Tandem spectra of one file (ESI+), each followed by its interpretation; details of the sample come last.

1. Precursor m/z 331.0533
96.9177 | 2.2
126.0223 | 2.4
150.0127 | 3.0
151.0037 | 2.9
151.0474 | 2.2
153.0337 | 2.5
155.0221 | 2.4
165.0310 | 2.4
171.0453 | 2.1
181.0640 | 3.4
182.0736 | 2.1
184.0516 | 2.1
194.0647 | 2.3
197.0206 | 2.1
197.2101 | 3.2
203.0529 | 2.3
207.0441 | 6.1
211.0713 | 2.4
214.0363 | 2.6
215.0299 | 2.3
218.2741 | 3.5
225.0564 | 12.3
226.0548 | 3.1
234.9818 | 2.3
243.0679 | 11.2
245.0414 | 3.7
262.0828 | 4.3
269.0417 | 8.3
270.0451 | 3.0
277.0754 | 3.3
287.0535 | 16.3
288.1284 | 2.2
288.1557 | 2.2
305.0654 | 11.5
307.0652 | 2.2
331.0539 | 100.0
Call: Precursor loses C6H8O6 to 155.0221. Retention time: 18 s.

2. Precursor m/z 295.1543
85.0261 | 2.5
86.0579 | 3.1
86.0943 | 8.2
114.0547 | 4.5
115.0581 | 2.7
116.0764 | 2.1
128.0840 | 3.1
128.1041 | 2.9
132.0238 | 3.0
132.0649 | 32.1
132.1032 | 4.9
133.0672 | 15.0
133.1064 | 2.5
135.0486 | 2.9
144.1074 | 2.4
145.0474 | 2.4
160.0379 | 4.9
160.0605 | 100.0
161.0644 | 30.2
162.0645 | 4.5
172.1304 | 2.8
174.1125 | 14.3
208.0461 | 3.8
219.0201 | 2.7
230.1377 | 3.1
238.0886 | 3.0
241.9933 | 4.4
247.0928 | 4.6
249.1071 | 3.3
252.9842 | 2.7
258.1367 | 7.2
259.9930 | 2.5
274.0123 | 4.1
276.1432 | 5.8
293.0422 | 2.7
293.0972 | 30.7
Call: Fragments with one fitting formula: 132.0649 C5H10NO3+, 86.0943 C5H12N+. Retention time: 33 s.

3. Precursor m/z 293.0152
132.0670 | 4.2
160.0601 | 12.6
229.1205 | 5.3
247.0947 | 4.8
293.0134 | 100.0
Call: [M+Na]+ of C9H10N4O2S2, probably sulfamethizole, Cc1nnc(NS(=O)(=O)c2ccc(N)cc2)s1. This ion alone may not settle the call. Confidence 0.87. Retention time: 148 s.

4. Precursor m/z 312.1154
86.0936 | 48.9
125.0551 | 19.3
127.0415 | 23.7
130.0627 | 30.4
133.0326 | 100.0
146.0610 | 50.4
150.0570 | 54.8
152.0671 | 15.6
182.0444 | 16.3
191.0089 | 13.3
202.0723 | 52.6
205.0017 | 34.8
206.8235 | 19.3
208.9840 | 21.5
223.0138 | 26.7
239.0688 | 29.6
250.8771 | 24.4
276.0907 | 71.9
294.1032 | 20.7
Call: Composition C11H19N3NaO6+; not identified further. This ion alone may not settle the call. Retention time: 26 s.

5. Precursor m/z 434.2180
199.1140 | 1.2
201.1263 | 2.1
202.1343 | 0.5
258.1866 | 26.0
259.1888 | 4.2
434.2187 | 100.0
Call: Tentatively dextrorphan O-glucuronide, CN1CCC23CCCCC2C1Cc1ccc(OC2OC(C(=O)O)C(O)C(O)C2O)cc13 or a related isomer (C23H31NO7, [M+H]+). Confidence 0.68. Retention time: 131 s.
Peaks:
m/z 201.1263 C14H17O+
m/z 258.1866 C17H24NO+ (loss of C6H8O6)
m/z 434.2187 C23H32NO7+ (precursor)
Ranked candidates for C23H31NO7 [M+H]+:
dextrorphan O-glucuronide, CN1CCC23CCCCC2C1Cc1ccc(OC2OC(C(=O)O)C(O)C(O)C2O)cc13 68%
C[N+]1(C2OC(C(=O)[O-])C(O)C(O)C2O)CCC23CCCCC2C1Cc1ccc(O)cc13 (in silico) 3%
something else 29%

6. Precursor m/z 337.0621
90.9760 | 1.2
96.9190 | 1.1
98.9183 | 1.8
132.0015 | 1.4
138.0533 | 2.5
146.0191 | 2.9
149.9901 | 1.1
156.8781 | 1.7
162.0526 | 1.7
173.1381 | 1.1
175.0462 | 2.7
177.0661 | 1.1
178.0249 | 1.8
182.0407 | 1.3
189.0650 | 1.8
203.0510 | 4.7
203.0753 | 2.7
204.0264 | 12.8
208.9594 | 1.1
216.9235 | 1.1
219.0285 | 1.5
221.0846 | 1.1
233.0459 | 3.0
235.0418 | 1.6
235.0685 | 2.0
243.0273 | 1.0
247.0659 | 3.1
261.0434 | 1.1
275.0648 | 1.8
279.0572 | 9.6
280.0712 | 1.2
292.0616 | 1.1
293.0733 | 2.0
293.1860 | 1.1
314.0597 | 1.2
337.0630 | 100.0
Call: Ion formula probably C10H9N8O6+. This scan alone may not settle the call. Confidence 0.53. Retention time: 14 s.
Peaks:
m/z 178.0249 C7H4N3O3+ (loss of C3H5N5O3)
m/z 247.0659 C8H7N8O2+ (loss of C2H2O4)
m/z 275.0648 C9H7N8O3+ (loss of CH2O3)
m/z 279.0572 C8H7N8O4+ (loss of C2H2O2)
m/z 293.0733 C9H9N8O4+ (loss of CO2)
m/z 337.0630 C10H9N8O6+ (precursor)
Ranked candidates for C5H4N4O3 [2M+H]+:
Uric acid, O=c1[nH]c(=O)c2[nH]c(O)nc2[nH]1 30%
something else 70%

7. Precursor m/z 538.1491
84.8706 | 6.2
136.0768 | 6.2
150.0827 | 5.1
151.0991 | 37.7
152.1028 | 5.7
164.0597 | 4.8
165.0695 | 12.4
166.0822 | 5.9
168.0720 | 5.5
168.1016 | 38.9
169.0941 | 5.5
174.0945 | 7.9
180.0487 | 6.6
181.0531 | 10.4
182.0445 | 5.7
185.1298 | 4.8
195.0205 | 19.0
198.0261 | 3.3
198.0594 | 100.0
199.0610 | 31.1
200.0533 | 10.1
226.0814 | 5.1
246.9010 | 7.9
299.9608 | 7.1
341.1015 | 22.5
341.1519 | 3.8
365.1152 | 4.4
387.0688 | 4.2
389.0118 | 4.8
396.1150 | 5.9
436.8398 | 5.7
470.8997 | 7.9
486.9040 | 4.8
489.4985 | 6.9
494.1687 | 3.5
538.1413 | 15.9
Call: Ion formula probably C23H28N3O10S+. Confidence 0.58. Retention time: 132 s.
Peaks:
m/z 136.0768 C5H14NOS+
m/z 166.0822 C4H12N3O4+
m/z 168.1016 C9H14NO2+
m/z 174.0945 C8H16NOS+
m/z 181.0531 C6H13O4S+
m/z 182.0445 C8H8NO4+
m/z 185.1298 C14H17+
m/z 226.0814 C9H12N3O4+
m/z 396.1150 C20H18N3O6+ (loss of C3H10O4S)
m/z 538.1413 C23H28N3O10S+ (precursor)

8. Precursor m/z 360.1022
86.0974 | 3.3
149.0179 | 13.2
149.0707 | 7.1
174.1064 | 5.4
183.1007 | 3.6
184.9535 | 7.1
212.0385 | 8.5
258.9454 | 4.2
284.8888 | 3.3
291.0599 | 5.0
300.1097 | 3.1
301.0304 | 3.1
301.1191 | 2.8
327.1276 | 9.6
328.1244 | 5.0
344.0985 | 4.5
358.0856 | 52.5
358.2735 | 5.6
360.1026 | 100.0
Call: Composition C17H18N3O4S+; not identified further. This scan alone may not settle the call. Retention time: 154 s.

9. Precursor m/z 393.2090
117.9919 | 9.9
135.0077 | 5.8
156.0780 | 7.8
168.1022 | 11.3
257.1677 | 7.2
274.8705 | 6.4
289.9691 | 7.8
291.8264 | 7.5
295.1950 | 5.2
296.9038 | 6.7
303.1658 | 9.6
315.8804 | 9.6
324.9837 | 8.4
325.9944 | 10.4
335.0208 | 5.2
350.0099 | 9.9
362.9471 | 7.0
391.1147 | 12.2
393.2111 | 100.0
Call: Composition C16H34NaO9+; not identified further. This ion alone may not settle the call. Retention time: 145 s.

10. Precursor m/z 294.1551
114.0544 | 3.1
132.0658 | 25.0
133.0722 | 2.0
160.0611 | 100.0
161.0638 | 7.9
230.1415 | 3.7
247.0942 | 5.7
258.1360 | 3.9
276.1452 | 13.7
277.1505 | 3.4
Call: Likely formula C12H23NO7 ([M+H]+, ion C12H24NO7+). Confidence 0.77. Retention time: 25 s.
Peaks:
m/z 132.0658 C5H10NO3+ (loss of C7H14O4)
m/z 160.0611 C6H10NO4+ (loss of C6H14O3)
m/z 276.1452 C12H22NO6+ (loss of H2O)

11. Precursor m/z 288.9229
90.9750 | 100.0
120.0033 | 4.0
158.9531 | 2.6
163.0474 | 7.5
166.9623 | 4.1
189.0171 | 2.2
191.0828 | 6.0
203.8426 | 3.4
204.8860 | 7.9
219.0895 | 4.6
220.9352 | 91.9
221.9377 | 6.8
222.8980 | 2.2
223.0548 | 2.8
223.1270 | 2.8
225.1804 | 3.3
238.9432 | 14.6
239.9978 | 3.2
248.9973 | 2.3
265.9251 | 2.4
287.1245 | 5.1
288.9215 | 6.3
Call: Reads as inorganic or metal-containing ion. Confidence 0.80. Retention time: 13 s.

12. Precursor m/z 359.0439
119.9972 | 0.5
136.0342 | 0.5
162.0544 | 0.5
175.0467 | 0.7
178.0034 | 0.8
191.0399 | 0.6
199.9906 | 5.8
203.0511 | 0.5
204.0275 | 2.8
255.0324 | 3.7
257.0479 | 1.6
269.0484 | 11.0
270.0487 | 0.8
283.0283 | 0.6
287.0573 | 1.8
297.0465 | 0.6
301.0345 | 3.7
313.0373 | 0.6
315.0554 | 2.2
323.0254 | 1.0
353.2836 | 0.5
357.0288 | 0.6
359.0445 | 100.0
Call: Precursor loses CO2 to 315.0554. Ranked ion formulas (unconfirmed): C15H11N4O5S+, score 0.18. Retention time: 15 s.

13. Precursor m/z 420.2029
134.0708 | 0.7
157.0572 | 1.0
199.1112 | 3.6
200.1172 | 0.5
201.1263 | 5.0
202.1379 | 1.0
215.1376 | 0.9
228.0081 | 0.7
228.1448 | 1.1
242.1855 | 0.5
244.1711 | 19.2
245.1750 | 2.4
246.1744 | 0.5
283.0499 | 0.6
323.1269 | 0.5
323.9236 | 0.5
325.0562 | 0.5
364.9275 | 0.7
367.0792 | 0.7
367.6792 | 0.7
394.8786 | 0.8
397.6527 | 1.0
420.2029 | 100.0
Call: Tentatively O=C(O)C1OC(Oc2ccc3c(c2)C24CCCCC2C(C3)NCC4)C(O)C(O)C1O or a related isomer (C22H29NO7, [M+H]+). Confidence 0.64. Retention time: 130 s.
Peaks:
m/z 199.1112 C14H15O+
m/z 201.1263 C14H17O+
m/z 244.1711 C16H22NO+ (loss of C6H8O6)
m/z 420.2029 C22H30NO7+ (precursor)
Ranked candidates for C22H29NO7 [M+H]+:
O=C(O)C1OC(Oc2ccc3c(c2)C24CCCCC2C(C3)NCC4)C(O)C(O)C1O 64%
O=C(O)C1OC(Oc2ccc3c(c2)C24CCNC(CC2)CC4CC3)C(O)C(O)C1O 4%
something else 32%

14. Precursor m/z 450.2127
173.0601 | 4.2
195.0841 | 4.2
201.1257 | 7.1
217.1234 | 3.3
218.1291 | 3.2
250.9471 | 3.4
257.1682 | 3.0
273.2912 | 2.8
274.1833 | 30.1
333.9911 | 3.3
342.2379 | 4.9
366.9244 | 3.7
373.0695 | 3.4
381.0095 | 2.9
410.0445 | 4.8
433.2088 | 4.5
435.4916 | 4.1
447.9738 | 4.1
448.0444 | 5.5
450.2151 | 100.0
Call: Ion formula probably C23H32NO8+. This scan alone may not settle the call. Retention time: 135 s.

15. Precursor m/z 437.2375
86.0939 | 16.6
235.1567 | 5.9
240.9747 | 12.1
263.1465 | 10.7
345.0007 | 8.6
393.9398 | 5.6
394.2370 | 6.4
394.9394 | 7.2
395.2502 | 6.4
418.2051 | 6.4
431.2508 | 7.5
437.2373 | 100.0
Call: Composition C18H38NaO10+; not identified further. This ion alone may not settle the call. Retention time: 149 s.

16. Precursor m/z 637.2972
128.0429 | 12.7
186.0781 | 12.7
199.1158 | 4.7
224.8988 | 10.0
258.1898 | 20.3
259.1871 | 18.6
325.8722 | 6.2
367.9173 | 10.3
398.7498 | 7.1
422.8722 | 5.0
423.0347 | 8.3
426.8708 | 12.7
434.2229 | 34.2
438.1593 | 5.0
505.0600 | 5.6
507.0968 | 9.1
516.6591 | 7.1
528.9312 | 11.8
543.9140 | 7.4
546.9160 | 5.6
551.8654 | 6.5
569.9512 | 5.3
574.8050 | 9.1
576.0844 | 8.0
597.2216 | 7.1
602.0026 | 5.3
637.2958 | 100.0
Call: Composition C31H45N2O12+; not identified further. This scan alone may not settle the call. Retention time: 133 s.

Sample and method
Source: Homo sapiens
Acquired on: maXis
Study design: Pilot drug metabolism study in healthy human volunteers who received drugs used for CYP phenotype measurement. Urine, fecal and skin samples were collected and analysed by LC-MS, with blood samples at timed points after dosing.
Dataset: DrugMetabolism
Tags: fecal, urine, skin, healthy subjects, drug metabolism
